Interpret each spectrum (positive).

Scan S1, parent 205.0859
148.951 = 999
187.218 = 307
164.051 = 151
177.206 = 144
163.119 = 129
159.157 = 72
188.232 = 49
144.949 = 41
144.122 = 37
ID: Ion formula probably C12H13O3+. This scan alone may not settle the call. Some main peaks are unassigned, so the spectrum may be mixed. Observed at 1337 s.

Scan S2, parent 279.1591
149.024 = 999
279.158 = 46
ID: C16H23O4+; most likely C16H22O4 as [M+H]+. No structure assigned. This scan alone may not settle the call. Observed at 1338 s.
Peak formulas, by exact mass: 279.158 C16H23O4+ precursor; 149.024 C8H5O3+
Candidates for C16H22O4 [M+H]+, with the chance of each: Dibutyl phthalate, CCCCOC(=O)c1ccccc1C(=O)OCCCC, p=0.27; Octyl hydrogen phthalate, CCCCCCCCOC(=O)c1ccccc1C(=O)O, p=0.05; Diisobutyl phthalate, CC(C)COC(=O)c1ccccc1C(=O)OCC(C)C, p=0.04; not listed, p=0.64

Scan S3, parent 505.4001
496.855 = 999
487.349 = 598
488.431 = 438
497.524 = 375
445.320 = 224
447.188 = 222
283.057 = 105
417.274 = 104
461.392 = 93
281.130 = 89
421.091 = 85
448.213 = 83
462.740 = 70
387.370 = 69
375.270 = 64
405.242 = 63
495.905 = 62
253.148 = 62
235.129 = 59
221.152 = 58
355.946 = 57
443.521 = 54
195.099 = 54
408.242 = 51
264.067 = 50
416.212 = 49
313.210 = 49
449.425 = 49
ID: Ion formula probably C30H53N2O4+. This scan alone may not settle the call. Observed at 1341 s.

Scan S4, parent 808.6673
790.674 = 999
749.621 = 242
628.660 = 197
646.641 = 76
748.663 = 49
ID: Ion formula probably C48H90NO8+. This scan alone may not settle the call. Some main peaks are unassigned, so the spectrum may be mixed. Observed at 1347 s.

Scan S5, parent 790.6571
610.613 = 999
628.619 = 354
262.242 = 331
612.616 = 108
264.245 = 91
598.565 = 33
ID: A weak lead: HexCer 42:3;O2, C48H89NO8, [M+H-H2O]+. This scan alone may not settle the call. Observed at 1348 s.
Peak formulas, by exact mass: 610.613 C39H80NO3+

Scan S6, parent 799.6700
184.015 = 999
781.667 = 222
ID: A weak lead: SM 41:2;O2, C46H92N2O6P, [M]+. Observed at 1352 s.
Peak formulas, by exact mass: 184.015 C7H7NO3P+

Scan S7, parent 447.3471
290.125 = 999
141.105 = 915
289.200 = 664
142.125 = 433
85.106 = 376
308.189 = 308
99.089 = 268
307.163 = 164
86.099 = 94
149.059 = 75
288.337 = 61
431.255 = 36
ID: Ion formula probably C28H47O4+. Some main peaks are unassigned, so the spectrum may be mixed. Observed at 1355 s.

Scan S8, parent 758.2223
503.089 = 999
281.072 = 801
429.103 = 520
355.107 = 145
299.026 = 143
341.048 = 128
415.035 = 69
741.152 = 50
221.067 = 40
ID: Likely siloxane background ion. This scan alone may not settle the call. Observed at 1358 s.

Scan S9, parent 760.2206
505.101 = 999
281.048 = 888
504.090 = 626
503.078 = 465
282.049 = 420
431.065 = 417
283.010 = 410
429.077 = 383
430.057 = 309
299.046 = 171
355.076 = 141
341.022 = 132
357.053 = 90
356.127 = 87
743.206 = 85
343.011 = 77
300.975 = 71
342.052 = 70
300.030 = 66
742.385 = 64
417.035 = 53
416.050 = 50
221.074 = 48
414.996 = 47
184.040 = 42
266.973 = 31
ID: Likely siloxane background ion. This scan alone may not settle the call. Observed at 1358 s.

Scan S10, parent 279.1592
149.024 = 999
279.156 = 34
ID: C16H23O4+; most likely C16H22O4 as [M+H]+. No structure assigned. Class: Benzene and substituted derivatives. Observed at 1360 s.
Peak formulas, by exact mass: 279.156 C16H23O4+ precursor; 149.024 C8H5O3+
Candidates for C16H22O4 [M+H]+, with the chance of each: Dibutyl phthalate, CCCCOC(=O)c1ccccc1C(=O)OCCCC, p=0.34; Diisobutyl phthalate, CC(C)COC(=O)c1ccccc1C(=O)OCC(C)C, p=0.07; Octyl hydrogen phthalate, CCCCCCCCOC(=O)c1ccccc1C(=O)O, p=0.07; not listed, p=0.52

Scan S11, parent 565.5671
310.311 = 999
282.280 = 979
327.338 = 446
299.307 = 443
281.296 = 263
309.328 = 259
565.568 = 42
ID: Likely N-[2-(hexadecanoylamino)ethyl]octadecanamide, CCCCCCCCCCCCCCCCCC(=O)NCCNC(=O)CCCCCCCCCCCCCCC or a close isomer (C36H72N2O2, [M+H]+). Observed at 1361 s.
Peak formulas, by exact mass: 565.568 C36H73N2O2+ precursor; 327.338 C20H43N2O+; 310.311 C20H40NO+; 309.328 C20H41N2+; 299.307 C18H39N2O+; 282.280 C18H36NO+; 281.296 C18H37N2+
Candidates for C36H72N2O2 [M+H]+, with the chance of each: N-[2-(hexadecanoylamino)ethyl]octadecanamide, CCCCCCCCCCCCCCCCCC(=O)NCCNC(=O)CCCCCCCCCCCCCCC, p=0.73; not listed, p=0.27

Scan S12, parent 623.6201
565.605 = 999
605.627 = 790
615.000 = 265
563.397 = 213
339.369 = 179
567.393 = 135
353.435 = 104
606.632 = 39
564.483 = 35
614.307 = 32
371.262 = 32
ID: Likely inorganic or metal-containing ion. This scan alone may not settle the call. Observed at 1365 s.

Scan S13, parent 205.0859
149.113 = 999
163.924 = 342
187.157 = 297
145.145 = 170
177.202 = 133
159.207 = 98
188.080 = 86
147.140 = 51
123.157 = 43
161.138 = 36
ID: Ion formula probably C12H13O3+. This scan alone may not settle the call. Some main peaks are unassigned, so the spectrum may be mixed. Observed at 1369 s.

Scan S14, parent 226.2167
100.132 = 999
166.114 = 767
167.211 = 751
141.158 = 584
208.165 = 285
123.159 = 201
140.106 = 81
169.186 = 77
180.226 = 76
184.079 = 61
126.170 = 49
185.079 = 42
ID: Ion formula probably C14H28NO+. This scan alone may not settle the call. Some main peaks are unassigned, so the spectrum may be mixed. Observed at 1373 s.

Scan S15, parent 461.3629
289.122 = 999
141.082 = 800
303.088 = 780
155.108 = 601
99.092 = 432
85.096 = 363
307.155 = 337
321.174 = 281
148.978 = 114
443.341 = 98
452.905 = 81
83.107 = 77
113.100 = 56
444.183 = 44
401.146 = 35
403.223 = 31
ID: Composition C29H49O4+; not identified further. This scan alone may not settle the call. Some main peaks are unassigned, so the spectrum may be mixed. Observed at 1377 s.

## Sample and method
Organism: Homo sapiens
Mass spectrometer: LTQ Velos ETD
This injection: clinical group: reference population (no known metabolic disease); material: cerebrospinal fluid; method: lipidomics LC-MS/MS positive mode
Title: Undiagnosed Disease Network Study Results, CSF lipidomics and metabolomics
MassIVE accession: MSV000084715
